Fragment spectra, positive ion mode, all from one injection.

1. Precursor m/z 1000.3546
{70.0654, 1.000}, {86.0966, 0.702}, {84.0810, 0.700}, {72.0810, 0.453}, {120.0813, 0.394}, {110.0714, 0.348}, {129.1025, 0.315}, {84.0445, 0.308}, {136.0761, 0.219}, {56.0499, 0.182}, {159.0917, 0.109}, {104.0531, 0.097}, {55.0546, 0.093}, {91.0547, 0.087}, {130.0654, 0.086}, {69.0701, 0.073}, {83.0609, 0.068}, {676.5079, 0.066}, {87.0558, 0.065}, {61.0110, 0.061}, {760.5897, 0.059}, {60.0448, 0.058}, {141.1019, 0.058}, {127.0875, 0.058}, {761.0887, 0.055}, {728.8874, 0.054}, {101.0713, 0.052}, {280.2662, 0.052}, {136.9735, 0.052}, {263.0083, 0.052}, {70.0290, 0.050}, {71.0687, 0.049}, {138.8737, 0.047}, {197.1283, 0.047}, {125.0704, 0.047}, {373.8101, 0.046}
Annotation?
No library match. No formula scored well. By mass alone: 159.0917 C10H11N2+, 136.0761 C8H10NO+, 130.0654 C9H8N+, 127.0875 C6H11N2O+, 120.0813 C8H10N+, 110.0714 C5H8N3+, 101.0713 C4H9N2O+, 91.0547 C7H7+, 87.0558 C3H7N2O+, 86.0966 C5H12N+, 84.0810 C5H10N+, 84.0445 C4H6NO+, 83.0609 C4H7N2+, 72.0810 C4H10N+, 70.0654 C4H8N+, 70.0290 C3H4NO+, 69.0701 C5H9+, 60.0448 C2H6NO+, 56.0499 C3H6N+, 55.0546 C4H7+. Commonly read as 136.0761 (tyrosine immonium), 120.0813 (phenylalanine immonium), 110.0714 (histidine immonium), though other structures fit. Eluted at 5.5 min.

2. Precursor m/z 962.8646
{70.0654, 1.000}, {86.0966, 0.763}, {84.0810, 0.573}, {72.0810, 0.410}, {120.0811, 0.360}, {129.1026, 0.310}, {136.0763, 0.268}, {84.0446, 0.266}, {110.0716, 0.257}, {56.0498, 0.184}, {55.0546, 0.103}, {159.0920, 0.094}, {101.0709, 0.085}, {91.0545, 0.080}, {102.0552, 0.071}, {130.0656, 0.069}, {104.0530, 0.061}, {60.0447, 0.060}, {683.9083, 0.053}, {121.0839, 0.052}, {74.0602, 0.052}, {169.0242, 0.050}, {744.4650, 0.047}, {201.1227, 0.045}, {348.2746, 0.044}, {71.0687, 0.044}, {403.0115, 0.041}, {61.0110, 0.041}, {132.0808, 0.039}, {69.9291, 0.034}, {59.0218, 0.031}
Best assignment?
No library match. No formula scored well. By mass alone: 169.0242 C6H5N2O4+, 159.0920 C10H11N2+, 136.0763 C8H10NO+, 130.0656 C9H8N+, 129.1026 C6H13N2O+, 120.0811 C8H10N+, 102.0552 C4H8NO2+, 101.0709 C4H9N2O+, 91.0545 C7H7+, 86.0966 C5H12N+, 84.0810 C5H10N+, 84.0446 C4H6NO+, 74.0602 C3H8NO+, 72.0810 C4H10N+, 70.0654 C4H8N+, 60.0447 C2H6NO+, 56.0498 C3H6N+, 55.0546 C4H7+. Commonly read as 136.0763 (tyrosine immonium), 120.0811 (phenylalanine immonium), 86.0966 (leucine or isoleucine immonium), though other structures fit. Eluted at 5.5 min.

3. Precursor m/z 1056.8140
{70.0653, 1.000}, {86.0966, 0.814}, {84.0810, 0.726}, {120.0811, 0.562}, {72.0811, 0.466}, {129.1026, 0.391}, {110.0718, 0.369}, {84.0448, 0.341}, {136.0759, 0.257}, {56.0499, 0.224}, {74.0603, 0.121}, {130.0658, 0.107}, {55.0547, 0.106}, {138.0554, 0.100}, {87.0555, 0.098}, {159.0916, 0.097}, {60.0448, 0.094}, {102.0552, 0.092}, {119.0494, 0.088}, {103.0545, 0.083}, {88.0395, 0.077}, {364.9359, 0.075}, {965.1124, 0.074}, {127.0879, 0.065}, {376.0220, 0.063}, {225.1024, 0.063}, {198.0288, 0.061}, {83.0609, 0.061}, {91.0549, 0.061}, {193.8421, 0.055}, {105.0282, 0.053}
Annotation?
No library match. No formula scored well. By mass alone: 159.0916 C10H11N2+, 138.0554 C7H8NO2+, 130.0658 C9H8N+, 129.1026 C6H13N2O+, 120.0811 C8H10N+, 103.0545 C8H7+, 102.0552 C4H8NO2+, 91.0549 C7H7+, 88.0395 C3H6NO2+, 87.0555 C3H7N2O+, 86.0966 C5H12N+, 84.0810 C5H10N+, 84.0448 C4H6NO+, 83.0609 C4H7N2+, 74.0603 C3H8NO+, 72.0811 C4H10N+, 70.0653 C4H8N+, 60.0448 C2H6NO+, 56.0499 C3H6N+, 55.0547 C4H7+. Commonly read as 120.0811 (phenylalanine immonium), 86.0966 (leucine or isoleucine immonium), 84.0810 (lysine or pipecolate immonium), though other structures fit. Eluted at 5.5 min.

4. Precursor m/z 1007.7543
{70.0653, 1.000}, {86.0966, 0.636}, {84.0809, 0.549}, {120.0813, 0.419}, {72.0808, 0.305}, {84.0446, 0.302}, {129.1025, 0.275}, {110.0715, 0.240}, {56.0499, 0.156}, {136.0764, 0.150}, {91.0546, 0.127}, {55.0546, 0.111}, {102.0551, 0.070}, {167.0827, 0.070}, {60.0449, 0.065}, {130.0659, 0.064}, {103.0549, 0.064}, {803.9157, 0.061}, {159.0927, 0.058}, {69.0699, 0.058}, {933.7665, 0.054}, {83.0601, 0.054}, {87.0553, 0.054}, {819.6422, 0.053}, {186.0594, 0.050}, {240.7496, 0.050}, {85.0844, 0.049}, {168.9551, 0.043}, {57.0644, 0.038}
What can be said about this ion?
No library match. No formula scored well. By mass alone: 136.0764 C8H10NO+, 130.0659 C9H8N+, 129.1025 C6H13N2O+, 120.0813 C8H10N+, 110.0715 C5H8N3+, 103.0549 C8H7+, 102.0551 C4H8NO2+, 91.0546 C7H7+, 87.0553 C3H7N2O+, 86.0966 C5H12N+, 84.0809 C5H10N+, 84.0446 C4H6NO+, 83.0601 C4H7N2+, 72.0808 C4H10N+, 70.0653 C4H8N+, 69.0699 C5H9+, 60.0449 C2H6NO+, 56.0499 C3H6N+, 55.0546 C4H7+. Commonly read as 120.0813 (phenylalanine immonium), 110.0715 (histidine immonium), 86.0966 (leucine or isoleucine immonium), though other structures fit. Eluted at 5.5 min.

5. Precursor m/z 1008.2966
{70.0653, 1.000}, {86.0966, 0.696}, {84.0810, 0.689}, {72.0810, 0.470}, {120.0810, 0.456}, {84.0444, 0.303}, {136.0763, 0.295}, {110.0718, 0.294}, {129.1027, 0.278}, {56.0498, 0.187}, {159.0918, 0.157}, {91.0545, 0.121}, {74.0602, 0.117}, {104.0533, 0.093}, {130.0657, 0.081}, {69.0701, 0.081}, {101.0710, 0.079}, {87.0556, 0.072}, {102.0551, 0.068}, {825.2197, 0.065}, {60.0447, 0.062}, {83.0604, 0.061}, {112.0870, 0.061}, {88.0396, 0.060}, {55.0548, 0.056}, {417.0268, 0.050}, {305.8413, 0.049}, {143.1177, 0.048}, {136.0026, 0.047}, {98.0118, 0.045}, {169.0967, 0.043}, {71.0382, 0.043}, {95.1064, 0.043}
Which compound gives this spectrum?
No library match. No formula scored well. By mass alone: 159.0918 C10H11N2+, 136.0763 C8H10NO+, 130.0657 C9H8N+, 129.1027 C6H13N2O+, 120.0810 C8H10N+, 112.0870 C5H10N3+, 102.0551 C4H8NO2+, 101.0710 C4H9N2O+, 91.0545 C7H7+, 88.0396 C3H6NO2+, 87.0556 C3H7N2O+, 86.0966 C5H12N+, 84.0810 C5H10N+, 84.0444 C4H6NO+, 83.0604 C4H7N2+, 74.0602 C3H8NO+, 72.0810 C4H10N+, 70.0653 C4H8N+, 69.0701 C5H9+, 60.0447 C2H6NO+, 56.0498 C3H6N+, 55.0548 C4H7+. Commonly read as 159.0918 (tryptophan immonium), 136.0763 (tyrosine immonium), 120.0810 (phenylalanine immonium), though other structures fit. Eluted at 5.5 min.

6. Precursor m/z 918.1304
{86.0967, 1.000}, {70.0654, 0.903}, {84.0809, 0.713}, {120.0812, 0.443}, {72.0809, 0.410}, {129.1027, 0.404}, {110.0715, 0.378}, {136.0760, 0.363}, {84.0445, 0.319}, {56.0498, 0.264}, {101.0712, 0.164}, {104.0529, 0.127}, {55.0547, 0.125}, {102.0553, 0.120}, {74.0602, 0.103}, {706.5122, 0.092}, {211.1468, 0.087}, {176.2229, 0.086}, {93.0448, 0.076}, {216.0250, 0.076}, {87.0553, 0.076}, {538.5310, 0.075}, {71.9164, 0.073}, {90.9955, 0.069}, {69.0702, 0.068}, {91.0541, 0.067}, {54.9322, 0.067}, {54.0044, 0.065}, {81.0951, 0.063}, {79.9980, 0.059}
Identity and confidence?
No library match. No formula scored well. By mass alone: 136.0760 C8H10NO+, 129.1027 C6H13N2O+, 120.0812 C8H10N+, 110.0715 C5H8N3+, 102.0553 C4H8NO2+, 101.0712 C4H9N2O+, 93.0448 C5H5N2+, 91.0541 C7H7+, 87.0553 C3H7N2O+, 86.0967 C5H12N+, 84.0809 C5H10N+, 84.0445 C4H6NO+, 74.0602 C3H8NO+, 72.0809 C4H10N+, 70.0654 C4H8N+, 69.0702 C5H9+, 56.0498 C3H6N+, 55.0547 C4H7+. Commonly read as 136.0760 (tyrosine immonium), 120.0812 (phenylalanine immonium), 110.0715 (histidine immonium), though other structures fit. Eluted at 5.5 min.

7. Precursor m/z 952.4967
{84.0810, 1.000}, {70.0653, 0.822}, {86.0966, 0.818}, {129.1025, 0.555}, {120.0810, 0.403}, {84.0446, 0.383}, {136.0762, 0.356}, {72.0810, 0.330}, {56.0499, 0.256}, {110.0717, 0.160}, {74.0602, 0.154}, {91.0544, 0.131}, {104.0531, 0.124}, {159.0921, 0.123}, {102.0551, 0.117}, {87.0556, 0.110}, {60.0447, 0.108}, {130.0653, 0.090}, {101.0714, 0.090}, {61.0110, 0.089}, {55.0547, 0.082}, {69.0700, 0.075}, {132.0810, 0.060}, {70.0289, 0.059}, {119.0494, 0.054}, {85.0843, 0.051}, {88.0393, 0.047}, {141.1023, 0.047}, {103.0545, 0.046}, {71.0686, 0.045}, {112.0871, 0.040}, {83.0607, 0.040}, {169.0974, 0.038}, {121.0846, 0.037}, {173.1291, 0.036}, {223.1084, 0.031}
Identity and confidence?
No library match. No formula scored well. By mass alone: 159.0921 C10H11N2+, 136.0762 C8H10NO+, 132.0810 C9H10N+, 130.0653 C9H8N+, 120.0810 C8H10N+, 102.0551 C4H8NO2+, 101.0714 C4H9N2O+, 91.0544 C7H7+, 87.0556 C3H7N2O+, 86.0966 C5H12N+, 84.0810 C5H10N+, 84.0446 C4H6NO+, 74.0602 C3H8NO+, 72.0810 C4H10N+, 70.0653 C4H8N+, 70.0289 C3H4NO+, 69.0700 C5H9+, 60.0447 C2H6NO+, 56.0499 C3H6N+, 55.0547 C4H7+. Commonly read as 136.0762 (tyrosine immonium), 120.0810 (phenylalanine immonium), 86.0966 (leucine or isoleucine immonium), though other structures fit. Eluted at 5.5 min.

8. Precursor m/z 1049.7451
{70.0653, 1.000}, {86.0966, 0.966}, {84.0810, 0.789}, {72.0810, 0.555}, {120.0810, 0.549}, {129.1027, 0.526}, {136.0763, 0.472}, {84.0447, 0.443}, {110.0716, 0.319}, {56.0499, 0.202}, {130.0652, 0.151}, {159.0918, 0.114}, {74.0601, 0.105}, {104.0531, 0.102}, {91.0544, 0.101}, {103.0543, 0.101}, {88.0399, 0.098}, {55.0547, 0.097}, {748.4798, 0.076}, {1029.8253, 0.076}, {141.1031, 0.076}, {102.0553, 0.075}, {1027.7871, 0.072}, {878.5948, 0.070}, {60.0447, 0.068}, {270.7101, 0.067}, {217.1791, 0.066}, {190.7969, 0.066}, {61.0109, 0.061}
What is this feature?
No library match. No formula scored well. By mass alone: 159.0918 C10H11N2+, 141.1031 C7H13N2O+, 136.0763 C8H10NO+, 130.0652 C9H8N+, 129.1027 C6H13N2O+, 120.0810 C8H10N+, 103.0543 C8H7+, 102.0553 C4H8NO2+, 91.0544 C7H7+, 88.0399 C3H6NO2+, 86.0966 C5H12N+, 84.0810 C5H10N+, 84.0447 C4H6NO+, 74.0601 C3H8NO+, 72.0810 C4H10N+, 70.0653 C4H8N+, 60.0447 C2H6NO+, 56.0499 C3H6N+, 55.0547 C4H7+. Commonly read as 136.0763 (tyrosine immonium), 130.0652 (indole methylene), 120.0810 (phenylalanine immonium), though other structures fit. Eluted at 5.5 min.

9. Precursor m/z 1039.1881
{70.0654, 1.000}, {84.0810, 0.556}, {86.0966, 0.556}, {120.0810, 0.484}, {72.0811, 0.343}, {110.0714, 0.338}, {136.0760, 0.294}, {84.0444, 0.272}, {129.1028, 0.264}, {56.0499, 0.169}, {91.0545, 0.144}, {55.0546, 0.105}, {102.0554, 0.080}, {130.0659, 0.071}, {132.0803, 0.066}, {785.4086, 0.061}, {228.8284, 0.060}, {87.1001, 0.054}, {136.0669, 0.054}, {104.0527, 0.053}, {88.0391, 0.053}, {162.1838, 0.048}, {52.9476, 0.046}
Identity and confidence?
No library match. No formula scored well. By mass alone: 132.0803 C9H10N+, 130.0659 C9H8N+, 129.1028 C6H13N2O+, 120.0810 C8H10N+, 110.0714 C5H8N3+, 102.0554 C4H8NO2+, 91.0545 C7H7+, 88.0391 C3H6NO2+, 86.0966 C5H12N+, 84.0810 C5H10N+, 84.0444 C4H6NO+, 72.0811 C4H10N+, 70.0654 C4H8N+, 56.0499 C3H6N+, 55.0546 C4H7+. Commonly read as 120.0810 (phenylalanine immonium), 110.0714 (histidine immonium), 86.0966 (leucine or isoleucine immonium), though other structures fit. Eluted at 5.5 min.

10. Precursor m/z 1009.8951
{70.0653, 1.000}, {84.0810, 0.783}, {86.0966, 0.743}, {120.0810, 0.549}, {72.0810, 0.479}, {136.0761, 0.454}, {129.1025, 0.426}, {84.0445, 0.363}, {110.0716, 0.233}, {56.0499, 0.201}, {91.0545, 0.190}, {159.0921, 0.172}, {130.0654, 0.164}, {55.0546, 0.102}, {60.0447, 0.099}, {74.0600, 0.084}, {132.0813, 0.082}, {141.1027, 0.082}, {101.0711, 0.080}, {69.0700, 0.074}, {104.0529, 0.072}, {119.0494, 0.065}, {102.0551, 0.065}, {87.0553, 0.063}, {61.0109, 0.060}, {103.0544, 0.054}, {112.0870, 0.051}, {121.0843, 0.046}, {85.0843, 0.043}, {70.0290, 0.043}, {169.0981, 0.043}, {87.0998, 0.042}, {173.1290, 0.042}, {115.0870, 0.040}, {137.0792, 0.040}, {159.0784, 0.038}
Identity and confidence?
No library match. No formula scored well. By mass alone: 159.0921 C10H11N2+, 141.1027 C7H13N2O+, 136.0761 C8H10NO+, 132.0813 C9H10N+, 130.0654 C9H8N+, 120.0810 C8H10N+, 112.0870 C5H10N3+, 103.0544 C8H7+, 102.0551 C4H8NO2+, 101.0711 C4H9N2O+, 91.0545 C7H7+, 87.0553 C3H7N2O+, 86.0966 C5H12N+, 84.0810 C5H10N+, 84.0445 C4H6NO+, 74.0600 C3H8NO+, 72.0810 C4H10N+, 70.0653 C4H8N+, 69.0700 C5H9+, 60.0447 C2H6NO+, 56.0499 C3H6N+, 55.0546 C4H7+. Commonly read as 159.0921 (tryptophan immonium), 136.0761 (tyrosine immonium), 130.0654 (indole methylene), though other structures fit. Eluted at 5.6 min.

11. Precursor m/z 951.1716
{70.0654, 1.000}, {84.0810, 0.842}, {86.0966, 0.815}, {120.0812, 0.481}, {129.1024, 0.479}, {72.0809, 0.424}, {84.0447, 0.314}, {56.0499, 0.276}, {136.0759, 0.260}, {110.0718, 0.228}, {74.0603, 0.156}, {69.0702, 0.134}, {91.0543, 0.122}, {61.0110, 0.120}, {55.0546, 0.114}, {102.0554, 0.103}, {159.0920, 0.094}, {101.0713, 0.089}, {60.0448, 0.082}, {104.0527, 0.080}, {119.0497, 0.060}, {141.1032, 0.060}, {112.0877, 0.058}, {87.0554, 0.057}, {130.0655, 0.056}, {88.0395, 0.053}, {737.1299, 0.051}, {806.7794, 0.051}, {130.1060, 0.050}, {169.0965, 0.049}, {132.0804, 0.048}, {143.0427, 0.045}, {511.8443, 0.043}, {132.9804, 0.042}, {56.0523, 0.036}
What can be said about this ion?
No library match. No formula scored well. By mass alone: 159.0920 C10H11N2+, 141.1032 C7H13N2O+, 130.0655 C9H8N+, 120.0812 C8H10N+, 102.0554 C4H8NO2+, 101.0713 C4H9N2O+, 91.0543 C7H7+, 88.0395 C3H6NO2+, 87.0554 C3H7N2O+, 86.0966 C5H12N+, 84.0810 C5H10N+, 84.0447 C4H6NO+, 74.0603 C3H8NO+, 72.0809 C4H10N+, 70.0654 C4H8N+, 69.0702 C5H9+, 60.0448 C2H6NO+, 56.0499 C3H6N+, 55.0546 C4H7+. Commonly read as 120.0812 (phenylalanine immonium), 86.0966 (leucine or isoleucine immonium), 84.0810 (lysine or pipecolate immonium), though other structures fit. Eluted at 5.6 min.

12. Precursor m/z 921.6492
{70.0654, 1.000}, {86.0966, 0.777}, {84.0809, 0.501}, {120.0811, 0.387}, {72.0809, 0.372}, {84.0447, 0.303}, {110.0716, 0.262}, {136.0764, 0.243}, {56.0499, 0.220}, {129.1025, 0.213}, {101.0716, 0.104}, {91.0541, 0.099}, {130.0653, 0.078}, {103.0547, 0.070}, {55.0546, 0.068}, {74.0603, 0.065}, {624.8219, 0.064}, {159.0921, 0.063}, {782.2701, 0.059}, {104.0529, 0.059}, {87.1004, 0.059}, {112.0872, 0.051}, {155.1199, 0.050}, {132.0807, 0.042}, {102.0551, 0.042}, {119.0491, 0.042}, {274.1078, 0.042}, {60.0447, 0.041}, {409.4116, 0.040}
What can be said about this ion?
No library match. No formula scored well. By mass alone: 159.0921 C10H11N2+, 136.0764 C8H10NO+, 130.0653 C9H8N+, 120.0811 C8H10N+, 103.0547 C8H7+, 101.0716 C4H9N2O+, 91.0541 C7H7+, 86.0966 C5H12N+, 84.0809 C5H10N+, 84.0447 C4H6NO+, 74.0603 C3H8NO+, 72.0809 C4H10N+, 70.0654 C4H8N+, 56.0499 C3H6N+, 55.0546 C4H7+. Commonly read as 136.0764 (tyrosine immonium), 120.0811 (phenylalanine immonium), 86.0966 (leucine or isoleucine immonium), though other structures fit. Eluted at 5.6 min.

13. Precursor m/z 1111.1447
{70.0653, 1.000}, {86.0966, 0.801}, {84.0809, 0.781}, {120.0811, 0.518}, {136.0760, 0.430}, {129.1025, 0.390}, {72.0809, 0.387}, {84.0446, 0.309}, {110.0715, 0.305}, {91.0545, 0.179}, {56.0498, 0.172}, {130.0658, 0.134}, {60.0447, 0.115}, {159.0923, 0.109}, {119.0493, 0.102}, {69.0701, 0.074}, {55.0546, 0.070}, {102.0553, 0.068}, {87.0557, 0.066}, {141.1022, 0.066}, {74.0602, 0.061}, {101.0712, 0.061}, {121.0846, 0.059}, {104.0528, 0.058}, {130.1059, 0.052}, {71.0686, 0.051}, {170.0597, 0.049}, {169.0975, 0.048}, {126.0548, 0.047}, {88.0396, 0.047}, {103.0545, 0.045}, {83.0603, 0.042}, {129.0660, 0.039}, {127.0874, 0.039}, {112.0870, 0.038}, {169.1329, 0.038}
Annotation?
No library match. No formula scored well. By mass alone: 159.0923 C10H11N2+, 130.0658 C9H8N+, 120.0811 C8H10N+, 110.0715 C5H8N3+, 102.0553 C4H8NO2+, 101.0712 C4H9N2O+, 91.0545 C7H7+, 87.0557 C3H7N2O+, 86.0966 C5H12N+, 84.0809 C5H10N+, 84.0446 C4H6NO+, 74.0602 C3H8NO+, 72.0809 C4H10N+, 70.0653 C4H8N+, 69.0701 C5H9+, 60.0447 C2H6NO+, 56.0498 C3H6N+, 55.0546 C4H7+. Commonly read as 120.0811 (phenylalanine immonium), 110.0715 (histidine immonium), 91.0545 (benzyl or tropylium), though other structures fit. Eluted at 5.6 min.

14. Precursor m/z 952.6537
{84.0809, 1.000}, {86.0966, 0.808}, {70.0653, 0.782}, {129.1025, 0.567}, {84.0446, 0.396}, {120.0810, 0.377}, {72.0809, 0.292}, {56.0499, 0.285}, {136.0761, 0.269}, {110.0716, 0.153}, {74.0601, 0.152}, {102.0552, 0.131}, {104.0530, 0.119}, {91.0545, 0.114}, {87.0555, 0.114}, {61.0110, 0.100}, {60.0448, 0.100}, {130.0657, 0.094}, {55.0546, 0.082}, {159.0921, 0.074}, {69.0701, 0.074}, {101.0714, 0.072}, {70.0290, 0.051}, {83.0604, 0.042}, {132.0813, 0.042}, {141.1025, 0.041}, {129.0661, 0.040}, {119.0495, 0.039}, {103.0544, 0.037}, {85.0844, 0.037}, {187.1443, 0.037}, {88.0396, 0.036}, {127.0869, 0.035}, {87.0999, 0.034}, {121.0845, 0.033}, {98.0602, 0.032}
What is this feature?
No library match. No formula scored well. By mass alone: 159.0921 C10H11N2+, 136.0761 C8H10NO+, 130.0657 C9H8N+, 120.0810 C8H10N+, 102.0552 C4H8NO2+, 101.0714 C4H9N2O+, 91.0545 C7H7+, 87.0555 C3H7N2O+, 86.0966 C5H12N+, 84.0809 C5H10N+, 84.0446 C4H6NO+, 74.0601 C3H8NO+, 72.0809 C4H10N+, 70.0653 C4H8N+, 70.0290 C3H4NO+, 69.0701 C5H9+, 60.0448 C2H6NO+, 56.0499 C3H6N+, 55.0546 C4H7+. Commonly read as 136.0761 (tyrosine immonium), 120.0810 (phenylalanine immonium), 86.0966 (leucine or isoleucine immonium), though other structures fit. Eluted at 5.6 min.

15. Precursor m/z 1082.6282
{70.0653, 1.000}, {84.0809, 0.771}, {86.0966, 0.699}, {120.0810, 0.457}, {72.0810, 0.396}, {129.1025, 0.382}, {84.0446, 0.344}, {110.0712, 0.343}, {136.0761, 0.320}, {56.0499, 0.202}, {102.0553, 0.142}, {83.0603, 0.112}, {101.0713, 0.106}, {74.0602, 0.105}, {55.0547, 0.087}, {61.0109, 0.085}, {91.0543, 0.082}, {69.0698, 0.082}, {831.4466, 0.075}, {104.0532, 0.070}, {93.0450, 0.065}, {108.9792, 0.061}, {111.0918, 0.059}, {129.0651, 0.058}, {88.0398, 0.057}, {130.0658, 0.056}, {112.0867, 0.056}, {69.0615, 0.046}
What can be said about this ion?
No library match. No formula scored well. By mass alone: 136.0761 C8H10NO+, 130.0658 C9H8N+, 120.0810 C8H10N+, 112.0867 C5H10N3+, 111.0918 C6H11N2+, 110.0712 C5H8N3+, 102.0553 C4H8NO2+, 101.0713 C4H9N2O+, 93.0450 C5H5N2+, 91.0543 C7H7+, 88.0398 C3H6NO2+, 86.0966 C5H12N+, 84.0809 C5H10N+, 84.0446 C4H6NO+, 83.0603 C4H7N2+, 74.0602 C3H8NO+, 72.0810 C4H10N+, 70.0653 C4H8N+, 69.0698 C5H9+, 56.0499 C3H6N+, 55.0547 C4H7+. Commonly read as 136.0761 (tyrosine immonium), 120.0810 (phenylalanine immonium), 110.0712 (histidine immonium), though other structures fit. Eluted at 5.6 min.

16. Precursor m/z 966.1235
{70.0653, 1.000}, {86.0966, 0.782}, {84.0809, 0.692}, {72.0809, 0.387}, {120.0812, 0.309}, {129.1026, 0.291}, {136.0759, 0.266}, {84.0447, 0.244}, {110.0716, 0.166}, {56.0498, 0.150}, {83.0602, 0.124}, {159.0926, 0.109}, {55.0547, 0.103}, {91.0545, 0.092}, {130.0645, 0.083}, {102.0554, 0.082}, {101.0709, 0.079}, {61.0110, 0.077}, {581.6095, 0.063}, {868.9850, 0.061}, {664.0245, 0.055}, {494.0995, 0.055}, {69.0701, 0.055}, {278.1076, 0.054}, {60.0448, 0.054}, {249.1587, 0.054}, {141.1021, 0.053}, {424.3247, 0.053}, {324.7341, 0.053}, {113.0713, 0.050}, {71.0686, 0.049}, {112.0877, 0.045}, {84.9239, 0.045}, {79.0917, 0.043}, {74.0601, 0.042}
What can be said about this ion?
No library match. No formula scored well. By mass alone: 129.1026 C6H13N2O+, 120.0812 C8H10N+, 113.0713 C5H9N2O+, 102.0554 C4H8NO2+, 101.0709 C4H9N2O+, 91.0545 C7H7+, 86.0966 C5H12N+, 84.0809 C5H10N+, 84.0447 C4H6NO+, 83.0602 C4H7N2+, 72.0809 C4H10N+, 70.0653 C4H8N+, 69.0701 C5H9+, 60.0448 C2H6NO+, 56.0498 C3H6N+, 55.0547 C4H7+. Commonly read as 120.0812 (phenylalanine immonium), 86.0966 (leucine or isoleucine immonium), 84.0809 (lysine or pipecolate immonium), though other structures fit. Eluted at 5.6 min.

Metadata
Organism or sample type: Mus musculus
Instrument: Q Exactive
Method: Q Exactive
Material: feces
Strain: C57BL/6J
Data set: Hyperglycemic Gut Antibiotic Resilience
MassIVE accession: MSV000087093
